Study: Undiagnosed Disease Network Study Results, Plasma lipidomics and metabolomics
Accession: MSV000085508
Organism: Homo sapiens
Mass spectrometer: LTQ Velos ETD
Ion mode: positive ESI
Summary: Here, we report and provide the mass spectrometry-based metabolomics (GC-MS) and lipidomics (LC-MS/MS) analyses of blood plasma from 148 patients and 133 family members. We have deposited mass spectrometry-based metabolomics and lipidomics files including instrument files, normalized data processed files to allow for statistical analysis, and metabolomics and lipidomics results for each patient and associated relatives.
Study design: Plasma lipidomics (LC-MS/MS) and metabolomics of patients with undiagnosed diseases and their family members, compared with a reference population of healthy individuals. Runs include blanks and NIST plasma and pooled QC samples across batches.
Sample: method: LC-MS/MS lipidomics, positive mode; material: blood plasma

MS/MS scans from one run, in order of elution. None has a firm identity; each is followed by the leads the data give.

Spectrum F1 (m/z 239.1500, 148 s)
111.0442 3
113.0598 2
123.0808 4
133.0863 100 C6H13O3+
151.0969 9 C6H15O4+
160.0697 2
175.1121 2
177.1125 13 C8H17O4+
179.1070 4
181.0866 7
193.1226 7
195.1234 9 C8H19O5+
203.1073 3
207.0819 7
221.1163 8
221.1535 3
222.1069 4
239.1491 41 C10H23O6+ precursor
Interpretation: [M+H]+ of C10H22O6, probably pentaethylene glycol, OCCOCCOCCOCCOCCO. Confidence 0.88.
Structure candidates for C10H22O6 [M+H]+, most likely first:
pentaethylene glycol, OCCOCCOCCOCCOCCO, p=0.88
something else, p=0.12

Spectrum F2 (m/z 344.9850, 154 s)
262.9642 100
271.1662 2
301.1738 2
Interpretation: Candidate ion formulas, none certain: C11H9N2O7S2+ (56% of fragment height).

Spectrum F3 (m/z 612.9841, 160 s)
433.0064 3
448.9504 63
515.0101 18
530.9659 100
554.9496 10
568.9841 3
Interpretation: Reads as inorganic or metal-containing ion. Confidence 0.65.

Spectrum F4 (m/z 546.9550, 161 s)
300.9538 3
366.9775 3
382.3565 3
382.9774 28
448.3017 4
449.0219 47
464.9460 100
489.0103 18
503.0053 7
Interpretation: Reads as inorganic or metal-containing ion. A better scan would help confirm this. Confidence 0.78.

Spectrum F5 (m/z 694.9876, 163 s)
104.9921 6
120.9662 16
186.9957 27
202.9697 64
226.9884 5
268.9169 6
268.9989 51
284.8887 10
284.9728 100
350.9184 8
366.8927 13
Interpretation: Reads as inorganic or metal-containing ion. Confidence 0.80.

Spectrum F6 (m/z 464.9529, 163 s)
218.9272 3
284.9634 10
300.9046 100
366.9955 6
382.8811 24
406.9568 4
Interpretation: Reads as inorganic or metal-containing ion. Confidence 0.65.

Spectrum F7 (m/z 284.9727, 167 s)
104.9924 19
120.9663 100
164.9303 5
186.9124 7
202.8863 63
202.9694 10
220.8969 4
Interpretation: Reads as inorganic or metal-containing ion. Confidence 0.80.

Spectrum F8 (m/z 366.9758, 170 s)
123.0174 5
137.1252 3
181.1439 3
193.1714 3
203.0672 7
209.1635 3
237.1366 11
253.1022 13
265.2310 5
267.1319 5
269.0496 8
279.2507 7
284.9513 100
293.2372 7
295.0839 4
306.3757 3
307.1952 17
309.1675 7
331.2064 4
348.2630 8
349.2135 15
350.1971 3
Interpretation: Probably not a sample metabolite as such: salt cluster ion, C6H12O10PNa4+. A better scan would help confirm this. Confidence 0.70.
